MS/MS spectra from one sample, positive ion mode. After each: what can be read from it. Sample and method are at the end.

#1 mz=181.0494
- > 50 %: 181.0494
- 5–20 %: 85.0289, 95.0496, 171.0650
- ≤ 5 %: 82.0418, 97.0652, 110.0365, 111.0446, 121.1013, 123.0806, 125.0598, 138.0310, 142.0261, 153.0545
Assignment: Mass differences fit CO to 153.0545, C3H2O3 to 95.0496. Assigned ions: 125.0598 C7H9O2+, 95.0496 C6H7O+, 85.0289 C4H5O2+. [M+H-H2O]+ of C9H10O5; best candidate, uncertain: Syringic acid, COc1cc(C(=O)O)cc(OC)c1O. Eluted at 2.6 min.
Structure candidates for C9H10O5 [M+H-H2O]+, most likely first: Syringic acid, COc1cc(C(=O)O)cc(OC)c1O (57%); 3-Hydroxy-4,5-dimethoxybenzoic acid, COc1cc(C(=O)O)cc(O)c1OC (4%); none of these (39%)

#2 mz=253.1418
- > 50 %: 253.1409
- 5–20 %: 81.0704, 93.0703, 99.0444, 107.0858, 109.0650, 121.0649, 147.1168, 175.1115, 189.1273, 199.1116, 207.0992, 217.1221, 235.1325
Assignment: Mass differences fit H2O to 235.1325, 2 H2O to 217.1221, 3 H2O to 199.1116, CH2O2 + H2O to 189.1273. Tentative formulas, best first: C14H21O4+ (score 0.85, explains 86%). Top candidate: [M+H]+ of C14H20O4. If C14H21O4+: fragments: 217.1221 C14H17O2+, 121.0649 C8H9O+. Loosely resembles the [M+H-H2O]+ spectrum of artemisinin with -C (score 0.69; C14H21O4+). Eluted at 2.6 min.

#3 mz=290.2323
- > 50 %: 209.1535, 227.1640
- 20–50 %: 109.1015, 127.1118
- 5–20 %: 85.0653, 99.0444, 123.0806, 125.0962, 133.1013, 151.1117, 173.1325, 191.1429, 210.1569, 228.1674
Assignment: Likely formula C15H28O4 ([M+NH4]+, ion C15H32NO4+). Eluted at 2.6 min.

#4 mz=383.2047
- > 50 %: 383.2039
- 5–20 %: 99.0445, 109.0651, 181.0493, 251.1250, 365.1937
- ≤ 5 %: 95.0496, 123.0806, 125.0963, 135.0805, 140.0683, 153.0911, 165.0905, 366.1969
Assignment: Mass differences fit H2O to 365.1937. Ion formula probably C18H32NaO7+. Eluted at 2.6 min.

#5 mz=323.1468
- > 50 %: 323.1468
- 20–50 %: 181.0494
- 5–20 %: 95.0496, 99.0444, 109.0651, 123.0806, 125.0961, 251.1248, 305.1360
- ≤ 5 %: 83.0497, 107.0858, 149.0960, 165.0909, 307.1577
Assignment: Mass differences fit H2O to 305.1360. Ion formula probably C15H24NaO6+. This scan alone may not settle the call. Eluted at 2.5 min.

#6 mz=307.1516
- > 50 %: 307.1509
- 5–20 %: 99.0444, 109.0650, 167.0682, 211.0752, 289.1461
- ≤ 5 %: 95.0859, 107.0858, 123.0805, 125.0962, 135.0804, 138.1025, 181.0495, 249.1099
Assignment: Main product ions: 167.0682 C7H12NaO3+, 109.0650 C7H9O+, 107.0858 C8H11+, 99.0444 C5H7O2+. Likely formula C15H24O5 ([M+Na]+, ion C15H24NaO5+). Eluted at 2.4 min.

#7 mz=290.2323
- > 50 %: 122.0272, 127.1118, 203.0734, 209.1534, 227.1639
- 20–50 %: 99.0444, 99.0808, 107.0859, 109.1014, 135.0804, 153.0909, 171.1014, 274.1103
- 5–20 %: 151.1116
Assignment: Peaks explained: 227.1639 C13H23O3+, 127.1118 C8H15O+. Likely formula C15H28O4 ([M+NH4]+, ion C15H32NO4+). Eluted at 2.5 min.

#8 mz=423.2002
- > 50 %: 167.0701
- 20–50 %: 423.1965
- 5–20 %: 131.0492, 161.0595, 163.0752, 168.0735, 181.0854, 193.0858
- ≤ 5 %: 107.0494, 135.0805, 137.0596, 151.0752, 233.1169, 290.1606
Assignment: Main product ions: 193.0858 C11H13O3+, 167.0701 C9H11O3+, 163.0752 C10H11O2+. [M+H]+ of C22H30O8; best candidate, uncertain: 5,5'-Dimethoxysecoisolariciresinol, COc1cc(CC(CO)C(CO)Cc2cc(OC)c(O)c(OC)c2)cc(OC)c1O. Class: Dibenzylbutane lignans. Eluted at 2.5 min.
Structure candidates for C22H30O8 [M+H]+, most likely first: 5,5'-Dimethoxysecoisolariciresinol, COc1cc(CC(CO)C(CO)Cc2cc(OC)c(O)c(OC)c2)cc(OC)c1O (55%); COc1cc(CC(O)C(O)CC(O)CCc2cc(OC)c(O)c(OC)c2)ccc1O (4%); none of these (41%)

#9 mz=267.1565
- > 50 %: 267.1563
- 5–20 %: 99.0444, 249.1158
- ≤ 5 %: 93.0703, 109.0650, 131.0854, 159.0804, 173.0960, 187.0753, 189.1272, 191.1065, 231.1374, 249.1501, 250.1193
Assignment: Ion formula C13H24NaO4+; adduct and structure open. Another ion of the same compound would help confirm this. Eluted at 2.5 min.

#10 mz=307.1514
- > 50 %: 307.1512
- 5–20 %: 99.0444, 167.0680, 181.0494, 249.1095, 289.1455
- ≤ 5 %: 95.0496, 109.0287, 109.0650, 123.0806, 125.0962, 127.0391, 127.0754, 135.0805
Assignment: Main product ions: 249.1095 C12H18NaO4+, 181.0494 C9H9O4+, 167.0680 C7H12NaO3+, 99.0444 C5H7O2+. Likely formula C15H24O5 ([M+Na]+, ion C15H24NaO5+). Eluted at 2.5 min.

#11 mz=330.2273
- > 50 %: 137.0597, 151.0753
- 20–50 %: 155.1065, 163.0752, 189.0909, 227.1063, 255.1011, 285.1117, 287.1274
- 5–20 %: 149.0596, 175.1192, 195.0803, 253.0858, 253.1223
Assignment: Main product ions: 151.0753 C9H11O2+, 137.0597 C8H9O2+. Ion formula probably C17H32NO5+. Eluted at 2.5 min.

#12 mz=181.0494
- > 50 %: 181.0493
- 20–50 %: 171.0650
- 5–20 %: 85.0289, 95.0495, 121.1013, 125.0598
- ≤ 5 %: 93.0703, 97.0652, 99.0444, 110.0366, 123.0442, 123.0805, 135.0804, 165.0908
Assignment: Mass differences fit C3H2O3 to 95.0495. Fragments: 125.0598 C7H9O2+, 97.0652 C6H9O+, 95.0495 C6H7O+, 85.0289 C4H5O2+. Ion formula C9H9O4+; adduct and structure open. Eluted at 2.5 min.

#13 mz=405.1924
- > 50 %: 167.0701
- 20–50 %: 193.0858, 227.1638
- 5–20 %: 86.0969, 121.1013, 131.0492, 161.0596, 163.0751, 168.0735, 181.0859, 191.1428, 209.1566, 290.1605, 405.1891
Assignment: Ion formula probably C22H29O7+. This scan alone may not settle the call. Eluted at 2.5 min.

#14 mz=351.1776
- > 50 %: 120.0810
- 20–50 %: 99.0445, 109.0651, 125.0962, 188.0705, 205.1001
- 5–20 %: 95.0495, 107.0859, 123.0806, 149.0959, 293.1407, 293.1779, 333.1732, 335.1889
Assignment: Fragments with one fitting formula: 120.0810 C8H10N+, 109.0651 C7H9O+, 107.0859 C8H11+, 99.0445 C5H7O2+, 95.0495 C6H7O+. Possible markers: 120.0810 (phenylalanine immonium). Eluted at 2.6 min.

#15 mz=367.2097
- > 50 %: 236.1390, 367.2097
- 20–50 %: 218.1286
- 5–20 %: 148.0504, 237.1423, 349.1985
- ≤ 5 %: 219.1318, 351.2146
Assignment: Tentatively delta14-9-PhytoF, CCC(O)C=CC(O)C1CC(O)C(CCCCCCCC(=O)O)O1 or a related isomer (C18H32O6, [M+Na]+). This scan alone may not settle the call. Eluted at 2.5 min.
Structure candidates for C18H32O6 [M+Na]+, most likely first: delta14-9-PhytoF, CCC(O)C=CC(O)C1CC(O)C(CCCCCCCC(=O)O)O1 (12%); delta10-13-PhytoF, CCC1OC(C(O)C=CC(O)CCCCCCCC(=O)O)CC1O (5%); delta14-10-PhytoF, CCC(O)C=CC1OC(C(O)CCCCCCCC(=O)O)CC1O (5%); FA 18:2+4O, CCC(O)C1CC(O)C(C=CC(O)CCCCCCCC(=O)O)O1 (5%); CCC(O)C1CC(O)C(CC=CCC(O)CCCCCC(=O)O)O1 (4%); none of these (69%)

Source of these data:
Listed for the study as a whole: Homo sapiens, environmental samples
Mass spectrometer: Orbitrap (Q-Exactive)
Preparation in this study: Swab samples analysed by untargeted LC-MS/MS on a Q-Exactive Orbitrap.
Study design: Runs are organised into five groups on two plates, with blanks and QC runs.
Material: swab
Accession: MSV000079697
